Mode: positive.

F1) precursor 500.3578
81.071:26 83.086:22 85.102:60[C6H13+] 87.045:999[C4H7O2+] 88.048:44 89.060:181 93.070:25 95.086:27 121.065:86[C8H9O+] 121.101:21 131.070:25 133.086:111 165.091:70[C10H13O2+] 177.112:34 209.117:25 247.205:33 271.154:72[C14H23O5+] 291.232:42[C19H31O2+] 359.206:33 500.361:34[C27H50NO7+ precursor]
Interpretation: Ion C27H50NO7+, likely [M+NH4]+ of C27H46O7; structure open. Retention time: 5.7 min.
Possible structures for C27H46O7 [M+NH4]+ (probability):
CCCCCCCCCc1ccc(OCCOCCOCCOCCOCCOC(C)=O)cc1 0.23
something else 0.77

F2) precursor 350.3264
81.070:171[C6H9+] 83.086:58[C6H11+] 85.102:183[C6H13+] 89.060:997 90.063:51 93.070:28 95.086:201[C7H11+] 97.102:56[C7H13+] 107.071:65[C4H11O3+] 107.086:31 109.101:125[C8H13+] 111.117:32 116.071:20 121.101:42[C9H13+] 123.117:71[C9H15+] 133.086:254 135.117:39 137.133:40[C10H17+] 149.133:26 151.096:999[C6H15O4+] 152.100:82 317.283:46 333.301:148[C19H41O4+ (loss of NH3)] 334.305:42 335.294:285
Interpretation: Tentatively 2-[2-(2-tridecoxyethoxy)ethoxy]ethanol, CCCCCCCCCCCCCOCCOCCOCCO or a related isomer (C19H40O4, [M+NH4]+). Likely class: Organooxygen compounds. Retention time: 5.7 min.
Possible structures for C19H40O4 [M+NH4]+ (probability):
2-[2-(2-tridecoxyethoxy)ethoxy]ethanol, CCCCCCCCCCCCCOCCOCCOCCO 0.55
something else 0.45

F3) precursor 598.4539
81.071:49[C6H9+] 83.086:45[C6H11+] 85.102:110[C6H13+] 87.045:98[C4H7O2+] 89.060:576[C4H9O2+] 90.064:31 93.070:27 95.086:50[C7H11+] 97.102:39 99.044:39 101.060:51[C5H9O2+] 103.076:31 107.086:30 109.101:39 111.081:26 115.076:249[C6H11O2+] 117.055:30 117.091:71[C6H13O2+] 121.065:25 121.101:32 133.086:345 134.089:29 149.096:24 177.112:100[C8H17O4+] 187.133:41[C10H19O3+] 255.232:999[C16H31O2+] 256.235:200 447.346:32
Interpretation: Tentatively CCCCCCCCCCCCCC(=O)OCCOCCOCCOCCOCCOCCOCCOCCO or a related isomer (C30H60O10, [M+NH4]+). Retention time: 5.7 min.
Possible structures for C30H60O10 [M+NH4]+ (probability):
CCCCCCCCCCCCCC(=O)OCCOCCOCCOCCOCCOCCOCCOCCO 0.51
something else 0.49

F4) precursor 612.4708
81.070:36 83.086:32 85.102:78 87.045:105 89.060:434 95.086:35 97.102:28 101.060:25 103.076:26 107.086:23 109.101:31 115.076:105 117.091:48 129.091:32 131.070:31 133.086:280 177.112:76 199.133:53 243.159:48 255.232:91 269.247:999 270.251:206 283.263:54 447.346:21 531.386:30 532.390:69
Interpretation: Fragments with one fitting formula: 115.076 C6H11O2+, 89.060 C4H9O2+, 87.045 C4H7O2+, 85.102 C6H13+. Commonly read as 89.060 (polyethylene glycol unit), though other structures fit. Formula: undetermined. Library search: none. Retention time: 5.7 min.

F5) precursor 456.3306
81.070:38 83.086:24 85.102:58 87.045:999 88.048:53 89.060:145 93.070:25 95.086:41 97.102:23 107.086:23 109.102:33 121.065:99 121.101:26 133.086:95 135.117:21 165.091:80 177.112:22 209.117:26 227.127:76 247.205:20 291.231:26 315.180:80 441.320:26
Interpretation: Formula candidates: C25H46NO6+ 0.56. If C25H46NO6+: fragment formulas: 315.180 C16H27O6+, 227.127 C12H19O4+, 165.091 C10H13O2+, 121.065 C8H9O+, 95.086 C7H11+, 87.045 C4H7O2+, 85.102 C6H13+. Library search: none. Retention time: 5.7 min.

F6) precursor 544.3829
81.070:29 85.102:61[C6H13+] 87.045:999[C4H7O2+] 88.048:47 89.060:181 93.070:21 95.086:29 109.101:25 121.065:83[C8H9O+] 131.070:37 133.086:112 147.080:23 165.091:63[C10H13O2+] 177.112:31 209.117:35 227.127:21 247.205:51[C17H27O+] 291.232:61[C19H31O2+] 315.180:52[C16H27O6+] 544.386:66[C29H54NO8+ precursor]
Interpretation: [M+NH4]+ of C29H50O8; best candidate, uncertain: CCCCCCCCCc1ccc(OCCOCCOCCOCCOCCOCCOC(C)=O)cc1. Likely class: Phenol ethers. Retention time: 5.6 min.
Possible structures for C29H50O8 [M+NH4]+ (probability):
CCCCCCCCCc1ccc(OCCOCCOCCOCCOCCOCCOC(C)=O)cc1 0.51
CCCCCCCCCc1ccc(OCCOCCOCCOCCOCCOCCCC(=O)O)cc1 0.06
CCCCCCCCCc1ccc(OCCOCCOCCOCCOCCOCCOCC=O)cc1 0.04
CCCCCCCCCc1ccc(OCCOCCOCCOCCOCCOCCC(=O)OC)cc1 0.03
something else 0.36

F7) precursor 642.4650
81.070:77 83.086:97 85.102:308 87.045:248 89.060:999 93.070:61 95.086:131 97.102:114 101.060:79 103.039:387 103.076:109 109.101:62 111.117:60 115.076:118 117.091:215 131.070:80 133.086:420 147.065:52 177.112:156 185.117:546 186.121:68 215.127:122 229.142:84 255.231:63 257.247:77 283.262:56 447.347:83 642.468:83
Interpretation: Fragments with one fitting formula: 147.065 C6H11O4+, 131.070 C6H11O3+, 117.091 C6H13O2+, 115.076 C6H11O2+, 111.117 C8H15+, 109.101 C8H13+, 103.076 C5H11O2+, 103.039 C4H7O3+, 101.060 C5H9O2+, 97.102 C7H13+, 95.086 C7H11+, 93.070 C7H9+, 89.060 C4H9O2+, 87.045 C4H7O2+, 85.102 C6H13+, 83.086 C6H11+, 81.070 C6H9+. Commonly read as 89.060 (polyethylene glycol unit), though other structures fit. Formula: undetermined. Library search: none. Retention time: 5.7 min.

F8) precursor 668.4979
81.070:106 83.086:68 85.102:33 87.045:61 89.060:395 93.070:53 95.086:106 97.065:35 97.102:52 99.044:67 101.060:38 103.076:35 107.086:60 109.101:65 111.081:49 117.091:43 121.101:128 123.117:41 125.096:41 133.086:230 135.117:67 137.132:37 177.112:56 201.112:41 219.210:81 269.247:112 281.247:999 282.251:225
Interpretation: Fragments with one fitting formula: 135.117 C10H15+, 121.101 C9H13+, 109.101 C8H13+, 107.086 C8H11+, 99.044 C5H7O2+, 97.102 C7H13+, 95.086 C7H11+, 93.070 C7H9+, 89.060 C4H9O2+, 87.045 C4H7O2+, 83.086 C6H11+, 81.070 C6H9+. Commonly read as 89.060 (polyethylene glycol unit), though other structures fit. Formula: undetermined. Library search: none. Retention time: 5.7 min.

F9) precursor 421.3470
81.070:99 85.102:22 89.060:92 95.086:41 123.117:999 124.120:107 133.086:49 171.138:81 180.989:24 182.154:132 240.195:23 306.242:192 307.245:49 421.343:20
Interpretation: Fragments with one fitting formula: 123.117 C9H15+, 89.060 C4H9O2+, 81.070 C6H9+. Formula candidates: C30H45O+ 0.32. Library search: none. Retention time: 5.7 min.

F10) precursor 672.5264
83.086:45[C6H11+] 85.102:163[C6H13+] 87.045:85[C4H7O2+] 89.060:999[C4H9O2+] 90.063:46 97.102:47[C7H13+] 99.117:22 111.117:33 117.091:90[C6H13O2+] 131.070:29 133.086:567 134.089:35 177.112:209[C8H17O4+] 221.138:37 285.278:57[C18H37O2+] 329.304:30 459.279:27 655.498:43[C34H71O11+ (loss of NH3)] 672.525:25[C34H74NO11+ precursor]
Interpretation: Ion C34H74NO11+, likely [M+NH4]+ of C34H70O11; structure open. Likely class: Organooxygen compounds. Retention time: 5.8 min.
Possible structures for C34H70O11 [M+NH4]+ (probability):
CCCCCCCCCCCCCCOCCOCCOCCOCCOCCOCCOCCOCCOCCOCCO 0.28
CCCCCCCCCCCCC(C)OCCOCCOCCOCCOCCOCCOCCOCCOCCOCCO (in silico) 0.05
something else 0.67

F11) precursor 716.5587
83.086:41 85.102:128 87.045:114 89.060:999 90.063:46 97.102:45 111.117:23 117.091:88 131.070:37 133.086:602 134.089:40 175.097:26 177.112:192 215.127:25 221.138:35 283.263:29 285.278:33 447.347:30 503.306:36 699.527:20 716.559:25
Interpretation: Fragments with one fitting formula: 117.091 C6H13O2+, 89.060 C4H9O2+, 87.045 C4H7O2+, 85.102 C6H13+. Commonly read as 89.060 (polyethylene glycol unit), though other structures fit. Formula: undetermined. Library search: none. Retention time: 5.7 min.

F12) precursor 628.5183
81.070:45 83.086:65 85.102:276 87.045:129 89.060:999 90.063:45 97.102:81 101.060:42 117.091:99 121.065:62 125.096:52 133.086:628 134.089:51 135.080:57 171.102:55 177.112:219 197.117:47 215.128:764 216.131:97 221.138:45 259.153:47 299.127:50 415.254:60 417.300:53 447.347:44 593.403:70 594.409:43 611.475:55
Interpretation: Fragments with one fitting formula: 171.102 C9H15O3+, 135.080 C9H11O+, 121.065 C8H9O+, 117.091 C6H13O2+, 97.102 C7H13+, 89.060 C4H9O2+, 87.045 C4H7O2+, 85.102 C6H13+, 83.086 C6H11+. Commonly read as 89.060 (polyethylene glycol unit), though other structures fit. Formula: undetermined. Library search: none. Retention time: 5.7 min.

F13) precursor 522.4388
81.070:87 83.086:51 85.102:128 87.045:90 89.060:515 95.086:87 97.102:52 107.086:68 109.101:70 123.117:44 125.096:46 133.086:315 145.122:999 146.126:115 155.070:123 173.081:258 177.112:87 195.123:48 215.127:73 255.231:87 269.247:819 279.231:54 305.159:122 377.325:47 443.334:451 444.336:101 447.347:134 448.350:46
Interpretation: Fragments with one fitting formula: 145.122 C8H17O2+, 109.101 C8H13+, 107.086 C8H11+, 97.102 C7H13+, 95.086 C7H11+, 89.060 C4H9O2+, 87.045 C4H7O2+, 85.102 C6H13+, 83.086 C6H11+, 81.070 C6H9+. Commonly read as 89.060 (polyethylene glycol unit), though other structures fit. Formula: undetermined. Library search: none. Retention time: 5.7 min.

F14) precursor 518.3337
81.070:122[C6H9+] 83.086:79[C6H11+] 85.102:178[C6H13+] 87.044:61[C4H7O2+] 89.060:999[C4H9O2+] 93.070:66[C7H9+] 95.086:116[C7H11+] 97.102:90[C7H13+] 107.086:87[C8H11+] 109.101:80[C8H13+] 115.076:59[C6H11O2+] 117.091:59[C6H13O2+] 121.101:156[C9H13+] 133.086:615 135.080:58[C9H11O+] 135.117:55[C10H15+] 149.096:153[C10H13O+] 177.091:90[C11H13O2+] 177.112:121[C8H17O4+] 209.117:134[C12H17O3+] 239.149:261[C10H23O6+] 271.263:65[C17H35O2+] 281.247:341[C18H33O2+] 313.273:115 421.352:759[C23H49O6+ (loss of H3NO3S)] 422.355:248 447.349:57 487.309:125
Interpretation: Tentatively CCCCCCCCCCCCCOCCOCCOCCOCCOCCOS(=O)(=O)O or a related isomer (C23H48O9S, [M+NH4]+). Likely class: Organic sulfuric acids and derivatives. A better scan would help confirm this. Retention time: 5.7 min.
Possible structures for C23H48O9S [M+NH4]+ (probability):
CCCCCCCCCCCCCOCCOCCOCCOCCOCCOS(=O)(=O)O 0.56
something else 0.44

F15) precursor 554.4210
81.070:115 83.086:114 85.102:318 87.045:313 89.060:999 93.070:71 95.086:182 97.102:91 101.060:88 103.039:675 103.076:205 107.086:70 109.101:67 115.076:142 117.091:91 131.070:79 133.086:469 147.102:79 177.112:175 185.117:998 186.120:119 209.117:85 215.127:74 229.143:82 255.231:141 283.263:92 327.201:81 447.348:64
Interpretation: Fragments with one fitting formula: 147.102 C7H15O3+, 131.070 C6H11O3+, 117.091 C6H13O2+, 115.076 C6H11O2+, 109.101 C8H13+, 107.086 C8H11+, 103.076 C5H11O2+, 103.039 C4H7O3+, 101.060 C5H9O2+, 97.102 C7H13+, 95.086 C7H11+, 93.070 C7H9+, 89.060 C4H9O2+, 87.045 C4H7O2+, 85.102 C6H13+, 83.086 C6H11+, 81.070 C6H9+. Commonly read as 89.060 (polyethylene glycol unit), though other structures fit. Formula: undetermined. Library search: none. Retention time: 5.7 min.

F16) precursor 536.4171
81.070:104[C6H9+] 83.086:64[C6H11+] 85.102:51[C6H13+] 87.045:55[C4H7O2+] 89.060:223 93.070:53[C7H9+] 95.086:99[C7H11+] 97.065:41[C6H9O+] 97.103:43 99.046:57 103.039:53[C4H7O3+] 107.087:54 109.101:57[C8H13+] 111.082:42 121.101:114[C9H13+] 123.117:64[C9H15+] 133.086:115 135.117:78[C10H15+] 137.133:31 157.086:65[C8H13O3+] 177.112:46 201.112:53[C10H17O4+] 213.188:80 219.211:74[C16H27+] 255.232:47[C16H31O2+] 269.247:217[C17H33O2+] 281.247:999[C18H33O2+] 282.251:222
Interpretation: Ion C28H58NO8+, likely [M+NH4]+ of C28H54O8; structure open. Retention time: 5.7 min.
Possible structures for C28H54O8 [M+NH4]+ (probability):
CCCCCCC=CCCCCCCCC(=O)OCCOCCOCCOCCOCCOCCO (in silico) 0.20
something else 0.80

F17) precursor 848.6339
81.071:23 83.086:50[C6H11+] 85.102:145[C6H13+] 87.045:169[C4H7O2+] 89.060:999[C4H9O2+] 90.064:46 95.086:21 97.102:54[C7H13+] 101.060:31 107.071:21 111.117:25 115.076:33 117.091:119[C6H13O2+] 131.070:45[C6H11O3+] 133.086:544 134.089:31 161.117:26 175.097:24 177.112:181[C8H17O4+] 221.138:32 285.278:38 329.305:22 447.347:38 848.638:25[C42H90NO15+ precursor]
Interpretation: Ion C42H90NO15+, likely [M+NH4]+ of C42H86O15; structure open. Likely class: Organooxygen compounds. Retention time: 5.7 min.
Possible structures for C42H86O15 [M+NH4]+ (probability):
CCCCCCCCCCCCCCOCCOCCOCCOCCOCCOCCOCCOCCOCCOCCOCCOCCOCCOCCO 0.47
something else 0.53

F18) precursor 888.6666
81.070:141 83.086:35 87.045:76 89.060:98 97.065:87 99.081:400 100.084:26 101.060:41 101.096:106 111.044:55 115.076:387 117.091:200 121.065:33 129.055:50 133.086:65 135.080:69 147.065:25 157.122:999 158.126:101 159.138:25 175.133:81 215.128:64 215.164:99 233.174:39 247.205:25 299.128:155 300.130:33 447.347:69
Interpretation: Fragments with one fitting formula: 157.122 C9H17O2+, 135.080 C9H11O+, 117.091 C6H13O2+, 115.076 C6H11O2+, 111.044 C6H7O2+, 101.096 C6H13O+, 99.081 C6H11O+, 97.065 C6H9O+, 89.060 C4H9O2+, 87.045 C4H7O2+, 81.070 C6H9+. Formula: undetermined. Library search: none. Retention time: 5.7 min.

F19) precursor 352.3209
79.055:67[C6H7+] 81.070:727[C6H9+] 83.086:241[C6H11+] 85.102:72[C6H13+] 89.060:123 93.070:127[C7H9+] 95.086:864[C7H11+] 96.089:68 97.102:195[C7H13+] 107.086:120[C8H11+] 109.101:553[C8H13+] 111.117:69[C8H15+] 116.071:95 121.101:163[C9H13+] 123.117:304[C9H15+] 133.101:66 135.117:155[C10H15+] 137.132:160[C10H17+] 141.127:83[C9H17O+] 149.132:111[C11H17+] 151.096:95 151.148:75[C11H19+] 153.127:63[C10H17O+] 161.132:88[C12H17+] 317.284:154[C22H37O+ (loss of H2O + NH3)] 335.294:999[C22H39O2+ (loss of NH3)] 336.297:304 352.321:242[C22H42NO2+ precursor]
Interpretation: A weak lead: FA 22:3, C22H38O2, [M+NH4]+. Retention time: 5.6 min.

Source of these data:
Listed for the study as a whole: Homo sapiens, environmental samples
Acquired on: Orbitrap (Q-Exactive)
Preparation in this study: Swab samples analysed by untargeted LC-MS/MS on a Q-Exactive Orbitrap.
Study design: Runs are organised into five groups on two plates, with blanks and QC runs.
Material: swab
